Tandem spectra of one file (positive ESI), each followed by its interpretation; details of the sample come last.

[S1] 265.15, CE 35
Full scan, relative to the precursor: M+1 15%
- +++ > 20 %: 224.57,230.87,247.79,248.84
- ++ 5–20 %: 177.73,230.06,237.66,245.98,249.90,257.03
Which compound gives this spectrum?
Ion formula probably C14H21N2O3+. The call may need more than this one scan. Elutes at 9.8 min.

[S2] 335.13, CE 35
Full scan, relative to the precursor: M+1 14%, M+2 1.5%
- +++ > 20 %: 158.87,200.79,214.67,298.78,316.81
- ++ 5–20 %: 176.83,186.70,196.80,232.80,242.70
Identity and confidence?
Ion formula probably C14H23O9+. The call may need more than this one scan. Elutes at 10.8 min.

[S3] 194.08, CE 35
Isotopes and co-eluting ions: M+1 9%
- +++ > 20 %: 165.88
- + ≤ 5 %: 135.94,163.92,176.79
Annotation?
Ion formula probably C10H12NO3+. The call may need more than this one scan. Elutes at 11.2 min.

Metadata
Species named by the depositors: Solanum lycopersicum
Mass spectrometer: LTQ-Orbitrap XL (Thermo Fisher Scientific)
Run details: tissue: fruit; cultivar: Micro-Tom; ecotype: Micro-Tom; dev stage: stage 1 fruit; organism: Solanum lycopersicum
Project: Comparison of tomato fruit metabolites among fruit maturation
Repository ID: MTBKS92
